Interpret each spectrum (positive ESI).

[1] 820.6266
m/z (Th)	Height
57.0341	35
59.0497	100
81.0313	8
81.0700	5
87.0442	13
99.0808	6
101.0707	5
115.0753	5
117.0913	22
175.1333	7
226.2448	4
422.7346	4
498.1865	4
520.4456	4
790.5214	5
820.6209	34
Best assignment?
A weak lead: HexCer 40:2;O3, C46H87NO9, [M+Na]+. Another ion of the same compound would help confirm this. Eluted at 430 s.
Peak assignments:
  m/z 820.6209 precursor
  m/z 175.1333 C9H19O3+
  m/z 117.0913 C6H13O2+
  m/z 115.0753 C6H11O2+
  m/z 99.0808 C6H11O+
  m/z 87.0442 C4H7O2+
  m/z 81.0700 C6H9+
  m/z 81.0313 C3H6NaO+
  m/z 59.0497 C3H7O+
  m/z 57.0341 C3H5O+

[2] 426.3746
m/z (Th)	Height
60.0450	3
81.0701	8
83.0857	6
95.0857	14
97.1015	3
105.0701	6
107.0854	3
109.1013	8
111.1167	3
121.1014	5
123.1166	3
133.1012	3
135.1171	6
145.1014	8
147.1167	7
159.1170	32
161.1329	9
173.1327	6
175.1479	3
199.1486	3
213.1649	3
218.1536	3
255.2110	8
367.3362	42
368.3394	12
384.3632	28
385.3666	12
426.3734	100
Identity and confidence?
Tentative composition C29H48NO+. Likely class: Steroids and steroid derivatives. Eluted at 433 s.
Structure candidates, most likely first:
  CC(=O)NC1CCC2(C)C(=CC=C3C2CCC2(C)C3CCC2C(C)CCCC(C)C)C1 as [M+H]+ 7%
  CC(=O)NC1CC2C3CCC(C(C)CCCC(C)C)C3(C)CCC2C2(C)CCC(O)CC12O as [M+H-2H2O]+ 4%
  none of these 89%
Peak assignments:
  m/z 426.3734 precursor
  m/z 384.3632 C27H46N+ loss of C2H2O
  m/z 367.3362 C27H43+ loss of C2H5NO
  m/z 255.2110 C19H27+
  m/z 218.1536 C14H20NO+
  m/z 213.1649 C16H21+
  m/z 199.1486 C15H19+
  m/z 175.1479 C13H19+
  m/z 173.1327 C13H17+
  m/z 161.1329 C12H17+
  m/z 159.1170 C12H15+
  m/z 147.1167 C11H15+
  m/z 145.1014 C11H13+
  m/z 135.1171 C10H15+
  m/z 133.1012 C10H13+
  m/z 123.1166 C9H15+
  m/z 121.1014 C9H13+
  m/z 111.1167 C8H15+
  m/z 109.1013 C8H13+
  m/z 107.0854 C8H11+
  m/z 105.0701 C8H9+
  m/z 97.1015 C7H13+
  m/z 95.0857 C7H11+
  m/z 83.0857 C6H11+
  m/z 81.0701 C6H9+
  m/z 60.0450 C2H6NO+

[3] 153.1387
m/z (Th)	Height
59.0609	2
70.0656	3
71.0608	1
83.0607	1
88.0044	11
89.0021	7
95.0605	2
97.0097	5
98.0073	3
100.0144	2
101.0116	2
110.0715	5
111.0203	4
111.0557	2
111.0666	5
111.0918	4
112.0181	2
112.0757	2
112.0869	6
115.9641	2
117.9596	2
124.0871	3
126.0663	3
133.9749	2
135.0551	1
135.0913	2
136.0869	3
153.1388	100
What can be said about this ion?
Tentative composition C9H17N2+. A better scan would help confirm this. Eluted at 436 s.

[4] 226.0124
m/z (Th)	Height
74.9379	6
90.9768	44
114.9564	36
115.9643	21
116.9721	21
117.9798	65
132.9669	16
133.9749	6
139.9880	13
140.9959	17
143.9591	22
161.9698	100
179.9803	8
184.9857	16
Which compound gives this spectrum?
Reads as inorganic or metal-containing ion. Eluted at 439 s.

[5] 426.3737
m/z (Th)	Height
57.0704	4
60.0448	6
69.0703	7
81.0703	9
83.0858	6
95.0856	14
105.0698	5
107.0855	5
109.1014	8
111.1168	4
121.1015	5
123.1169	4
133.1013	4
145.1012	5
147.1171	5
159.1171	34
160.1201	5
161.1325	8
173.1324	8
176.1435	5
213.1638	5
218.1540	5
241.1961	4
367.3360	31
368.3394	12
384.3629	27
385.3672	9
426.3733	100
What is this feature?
Tentative composition C29H48NO+. Likely class: Steroids and steroid derivatives. Eluted at 444 s.
Structure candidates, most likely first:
  CC(=O)NC1CCC2(C)C(=CC=C3C2CCC2(C)C3CCC2C(C)CCCC(C)C)C1 as [M+H]+ 7%
  CC(=O)NC1CC2C3CCC(C(C)CCCC(C)C)C3(C)CCC2C2(C)CCC(O)CC12O as [M+H-2H2O]+ 4%
  none of these 89%
Peak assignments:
  m/z 426.3733 precursor
  m/z 384.3629 C27H46N+ loss of C2H2O
  m/z 367.3360 C27H43+ loss of C2H5NO
  m/z 241.1961 C18H25+
  m/z 218.1540 C14H20NO+
  m/z 213.1638 C16H21+
  m/z 176.1435 C12H18N+
  m/z 173.1324 C13H17+
  m/z 161.1325 C12H17+
  m/z 159.1171 C12H15+
  m/z 147.1171 C11H15+
  m/z 145.1012 C11H13+
  m/z 133.1013 C10H13+
  m/z 123.1169 C9H15+
  m/z 121.1015 C9H13+
  m/z 111.1168 C8H15+
  m/z 109.1014 C8H13+
  m/z 107.0855 C8H11+
  m/z 105.0698 C8H9+
  m/z 95.0856 C7H11+
  m/z 83.0858 C6H11+
  m/z 81.0703 C6H9+
  m/z 69.0703 C5H9+
  m/z 60.0448 C2H6NO+
  m/z 57.0704 C4H9+

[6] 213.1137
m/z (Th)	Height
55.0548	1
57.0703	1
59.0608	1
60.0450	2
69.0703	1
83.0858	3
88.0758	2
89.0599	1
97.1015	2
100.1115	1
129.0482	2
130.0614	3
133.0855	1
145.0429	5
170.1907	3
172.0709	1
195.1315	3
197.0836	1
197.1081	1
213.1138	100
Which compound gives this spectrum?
Tentative composition C12H13N4+. Another ion of the same compound would help confirm this. Eluted at 454 s.

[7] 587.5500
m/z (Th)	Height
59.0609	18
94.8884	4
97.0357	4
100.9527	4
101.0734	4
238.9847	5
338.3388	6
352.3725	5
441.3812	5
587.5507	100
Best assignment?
Tentative composition C36H72N2NaO2+. Another ion of the same compound would help confirm this. Eluted at 455 s.

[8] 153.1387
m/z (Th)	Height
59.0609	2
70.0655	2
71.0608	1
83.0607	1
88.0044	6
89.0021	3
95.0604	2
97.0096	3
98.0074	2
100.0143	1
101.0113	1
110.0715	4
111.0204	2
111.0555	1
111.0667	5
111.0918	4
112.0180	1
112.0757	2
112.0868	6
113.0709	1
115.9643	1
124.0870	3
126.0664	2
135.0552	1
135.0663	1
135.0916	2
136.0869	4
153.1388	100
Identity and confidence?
Tentative composition C9H17N2+. Eluted at 459 s.

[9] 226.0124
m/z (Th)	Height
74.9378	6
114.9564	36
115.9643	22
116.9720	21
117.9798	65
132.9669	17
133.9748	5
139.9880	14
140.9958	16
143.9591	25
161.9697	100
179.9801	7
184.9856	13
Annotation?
Reads as inorganic or metal-containing ion. Eluted at 464 s.

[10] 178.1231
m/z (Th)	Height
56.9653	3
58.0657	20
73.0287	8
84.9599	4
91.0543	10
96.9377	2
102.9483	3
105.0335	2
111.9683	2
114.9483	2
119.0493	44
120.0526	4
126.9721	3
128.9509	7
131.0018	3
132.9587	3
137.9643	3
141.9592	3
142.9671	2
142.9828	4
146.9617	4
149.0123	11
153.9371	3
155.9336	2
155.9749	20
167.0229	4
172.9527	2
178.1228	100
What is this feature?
Likely formula C11H16NO ([M]+, ion C11H16NO+). Eluted at 467 s.
Structure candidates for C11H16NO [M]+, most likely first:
  trimethyl(phenacyl)azanium, C[N+](C)(C)CC(=O)c1ccccc1 15%
  (2-formylphenyl)methyl-trimethylazanium, C[N+](C)(C)Cc1ccccc1C=O 13%
  (4-formylphenyl)methyl-trimethylazanium, C[N+](C)(C)Cc1ccc(C=O)cc1 4%
  none of these 68%
Peak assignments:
  m/z 178.1228 precursor
  m/z 119.0493 C8H7O+ loss of C3H9N
  m/z 105.0335 C7H5O+ loss of C4H11N
  m/z 91.0543 C7H7+ loss of C4H9NO
  m/z 58.0657 C3H8N+

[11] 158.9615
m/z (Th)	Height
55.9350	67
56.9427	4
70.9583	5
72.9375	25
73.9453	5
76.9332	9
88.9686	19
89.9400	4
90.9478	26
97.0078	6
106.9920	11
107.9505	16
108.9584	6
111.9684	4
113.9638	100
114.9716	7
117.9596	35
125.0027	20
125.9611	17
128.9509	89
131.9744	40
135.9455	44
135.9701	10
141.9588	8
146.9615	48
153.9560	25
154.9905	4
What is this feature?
Reads as inorganic or metal-containing ion. Eluted at 468 s.

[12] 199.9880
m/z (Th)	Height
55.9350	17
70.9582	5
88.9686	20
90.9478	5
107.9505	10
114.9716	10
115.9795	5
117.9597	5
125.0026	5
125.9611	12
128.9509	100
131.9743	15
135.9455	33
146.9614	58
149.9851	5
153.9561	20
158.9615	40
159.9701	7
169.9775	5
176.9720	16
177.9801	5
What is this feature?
Reads as inorganic or metal-containing ion. Eluted at 468 s.

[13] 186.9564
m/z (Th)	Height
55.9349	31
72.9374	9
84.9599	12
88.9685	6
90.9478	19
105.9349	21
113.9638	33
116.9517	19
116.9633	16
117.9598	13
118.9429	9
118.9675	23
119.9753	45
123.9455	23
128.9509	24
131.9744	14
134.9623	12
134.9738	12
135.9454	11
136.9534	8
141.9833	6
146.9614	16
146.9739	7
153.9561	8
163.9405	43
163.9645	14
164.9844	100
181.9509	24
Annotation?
Reads as inorganic or metal-containing ion. Eluted at 470 s.

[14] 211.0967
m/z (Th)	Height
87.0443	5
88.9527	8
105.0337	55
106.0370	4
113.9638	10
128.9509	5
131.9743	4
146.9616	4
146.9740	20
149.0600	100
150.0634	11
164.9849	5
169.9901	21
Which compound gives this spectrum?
Likely formula C11H14O4 ([M+H]+, ion C11H15O4+). Eluted at 471 s.
Structure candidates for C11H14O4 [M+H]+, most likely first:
  2-(2-Hydroxyethoxy)ethyl benzoate, O=C(OCCOCCO)c1ccccc1 22%
  none of these 78%
Peak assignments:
  m/z 149.0600 C9H9O2+ loss of C2H6O2
  m/z 105.0337 C7H5O+
  m/z 87.0443 C4H7O2+

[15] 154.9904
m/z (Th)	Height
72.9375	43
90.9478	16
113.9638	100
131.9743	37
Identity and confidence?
Reads as inorganic or metal-containing ion. Eluted at 475 s.

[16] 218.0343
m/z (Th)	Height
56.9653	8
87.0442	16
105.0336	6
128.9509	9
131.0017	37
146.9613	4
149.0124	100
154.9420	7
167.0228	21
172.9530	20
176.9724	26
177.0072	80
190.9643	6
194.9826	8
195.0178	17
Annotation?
Small ions: 87.0442 C4H7O2+. Eluted at 476 s.

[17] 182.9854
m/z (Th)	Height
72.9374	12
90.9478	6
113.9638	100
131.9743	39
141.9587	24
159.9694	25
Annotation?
Reads as inorganic or metal-containing ion. Eluted at 477 s.

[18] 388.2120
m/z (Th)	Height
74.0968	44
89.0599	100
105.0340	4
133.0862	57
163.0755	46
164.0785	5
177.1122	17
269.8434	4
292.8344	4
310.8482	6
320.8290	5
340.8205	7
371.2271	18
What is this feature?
Tentative composition C22H30NO5+. Eluted at 477 s.
Peak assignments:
  m/z 163.0755 C10H11O2+
  m/z 105.0340 C7H5O+
  m/z 74.0968 C4H12N+

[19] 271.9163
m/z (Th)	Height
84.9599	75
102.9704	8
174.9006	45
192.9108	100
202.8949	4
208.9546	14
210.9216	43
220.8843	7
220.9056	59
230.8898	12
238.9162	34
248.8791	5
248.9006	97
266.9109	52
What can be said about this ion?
Reads as inorganic or metal-containing ion. Eluted at 478 s.

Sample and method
Organism: Homo sapiens
MS platform: Q Exactive
Time: day 1
Method: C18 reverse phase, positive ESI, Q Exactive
Material: feces
Extract: ethanol-water (9:1)
Keywords: SEED, untargeted metabolomics, fecal
